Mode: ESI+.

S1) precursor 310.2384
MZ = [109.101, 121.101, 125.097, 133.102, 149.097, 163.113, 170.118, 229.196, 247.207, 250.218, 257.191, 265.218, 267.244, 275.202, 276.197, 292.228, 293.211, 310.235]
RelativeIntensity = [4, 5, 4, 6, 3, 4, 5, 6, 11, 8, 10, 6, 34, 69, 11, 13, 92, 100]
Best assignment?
Losses from the precursor: NH3 to 293.211, H2O to 292.228, H2O + NH3 to 275.202. Fragments with one fitting formula: 133.102 C10H13+, 121.101 C9H13+. Formula: undetermined. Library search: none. It comes off at 3.4 min.

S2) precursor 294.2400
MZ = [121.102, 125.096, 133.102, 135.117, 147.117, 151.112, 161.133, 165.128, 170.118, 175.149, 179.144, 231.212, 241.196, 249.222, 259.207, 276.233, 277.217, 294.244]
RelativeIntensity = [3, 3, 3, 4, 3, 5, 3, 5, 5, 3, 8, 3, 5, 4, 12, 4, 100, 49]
assignment = ["", "", "", "C10H15+", "", "C10H15O+", "", "C11H17O+", "C9H16NO2+", "", "C12H19O+", "", "C18H25+", "C17H29O+", "C18H27O+", "", "C18H29O2+", "C18H32NO2+ (precursor)"]
What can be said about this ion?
Ion formula probably C18H32NO2+. It comes off at 3.4 min.

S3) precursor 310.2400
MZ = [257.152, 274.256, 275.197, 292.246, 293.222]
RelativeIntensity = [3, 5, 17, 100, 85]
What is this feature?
Composition C18H32NO3+; not identified further. This scan alone may not settle the call. Some main peaks are unassigned, so the spectrum may be mixed. It comes off at 3.8 min.

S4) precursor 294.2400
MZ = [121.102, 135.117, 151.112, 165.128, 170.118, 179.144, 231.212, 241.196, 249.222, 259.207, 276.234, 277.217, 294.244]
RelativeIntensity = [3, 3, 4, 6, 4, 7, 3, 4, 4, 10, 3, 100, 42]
assignment = ["", "", "", "C11H17O+", "", "C12H19O+", "", "C18H25+", "C17H29O+", "C18H27O+", "", "C18H29O2+", "C18H32NO2+ (precursor)"]
What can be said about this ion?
Ion formula probably C18H32NO2+. It comes off at 3.6 min.

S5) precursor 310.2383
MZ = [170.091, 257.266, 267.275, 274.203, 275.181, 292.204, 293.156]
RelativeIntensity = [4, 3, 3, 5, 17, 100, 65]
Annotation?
Composition C18H32NO3+; not identified further. This scan alone may not settle the call. It comes off at 3.6 min.
Structure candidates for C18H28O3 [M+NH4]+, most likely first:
  FA 18:4+1O, CCC=CCC1C(=O)C=CC1CCCCCCCC(=O)O: 0.10
  none of these: 0.90

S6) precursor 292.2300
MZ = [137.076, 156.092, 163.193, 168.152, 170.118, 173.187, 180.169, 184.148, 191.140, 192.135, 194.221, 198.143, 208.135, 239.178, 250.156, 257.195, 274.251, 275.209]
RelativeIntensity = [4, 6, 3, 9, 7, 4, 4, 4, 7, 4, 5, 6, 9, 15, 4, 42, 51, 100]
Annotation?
Composition C18H30NO2+; not identified further. This scan alone may not settle the call. Some main peaks are unassigned, so the spectrum may be mixed. It comes off at 3.5 min.

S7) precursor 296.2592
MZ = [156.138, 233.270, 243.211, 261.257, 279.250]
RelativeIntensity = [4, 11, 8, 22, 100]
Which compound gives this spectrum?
Composition C18H34NO2+; not identified further. This scan alone may not settle the call. Some main peaks are unassigned, so the spectrum may be mixed. It comes off at 3.7 min.

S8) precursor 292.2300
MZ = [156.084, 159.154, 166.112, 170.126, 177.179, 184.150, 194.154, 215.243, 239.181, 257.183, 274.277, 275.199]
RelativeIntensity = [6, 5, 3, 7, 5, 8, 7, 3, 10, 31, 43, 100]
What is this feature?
Composition C18H30NO2+; not identified further. This scan alone may not settle the call. It comes off at 3.7 min.

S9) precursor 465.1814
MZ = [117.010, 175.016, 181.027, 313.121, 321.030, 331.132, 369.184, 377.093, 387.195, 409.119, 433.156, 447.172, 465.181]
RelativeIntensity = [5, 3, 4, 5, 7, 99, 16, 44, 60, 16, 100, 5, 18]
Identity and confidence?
Losses from the precursor: CH4O to 433.156, C4H8 to 409.119. Formula: undetermined. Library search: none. It comes off at 3.8 min.

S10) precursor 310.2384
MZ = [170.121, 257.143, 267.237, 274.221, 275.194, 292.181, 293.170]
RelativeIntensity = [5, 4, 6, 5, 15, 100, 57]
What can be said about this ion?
Composition C18H32NO3+; not identified further. This scan alone may not settle the call. Some main peaks are unassigned, so the spectrum may be mixed. It comes off at 3.4 min.

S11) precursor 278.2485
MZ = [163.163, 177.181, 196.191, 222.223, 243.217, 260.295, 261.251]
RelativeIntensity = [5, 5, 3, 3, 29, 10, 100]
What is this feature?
Composition C18H32NO+; not identified further. This scan alone may not settle the call. Some main peaks are unassigned, so the spectrum may be mixed. It comes off at 3.5 min.

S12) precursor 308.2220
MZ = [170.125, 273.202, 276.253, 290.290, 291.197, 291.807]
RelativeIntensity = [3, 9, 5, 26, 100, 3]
assignment = ["", "", "", "", "C18H27O3+", ""]
Best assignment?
Ion formula probably C18H30NO3+. It comes off at 3.4 min.

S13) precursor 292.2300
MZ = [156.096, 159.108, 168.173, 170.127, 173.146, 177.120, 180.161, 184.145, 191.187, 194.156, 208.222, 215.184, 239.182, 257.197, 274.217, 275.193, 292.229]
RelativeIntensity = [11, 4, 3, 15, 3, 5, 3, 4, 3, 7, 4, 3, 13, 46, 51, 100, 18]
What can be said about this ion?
Composition C18H30NO2+; not identified further. This scan alone may not settle the call. It comes off at 3.4 min.

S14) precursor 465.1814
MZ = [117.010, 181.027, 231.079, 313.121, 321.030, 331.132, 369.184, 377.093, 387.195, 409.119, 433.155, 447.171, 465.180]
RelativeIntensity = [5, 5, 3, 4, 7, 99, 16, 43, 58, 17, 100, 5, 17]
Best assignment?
Losses from the precursor: CH4O to 433.155, C4H8 to 409.119. Formula: undetermined. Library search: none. It comes off at 3.7 min.

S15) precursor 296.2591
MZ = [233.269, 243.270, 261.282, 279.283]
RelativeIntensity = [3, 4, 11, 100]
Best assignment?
Ion formula probably C18H34NO2+. This ion alone may not settle the call. Some main peaks are unassigned, so the spectrum may be mixed. It comes off at 3.4 min.

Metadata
MS platform: LTQ Velos ETD
Run type: pooled QC
Method: LC-MS/MS lipidomics, positive mode
Title: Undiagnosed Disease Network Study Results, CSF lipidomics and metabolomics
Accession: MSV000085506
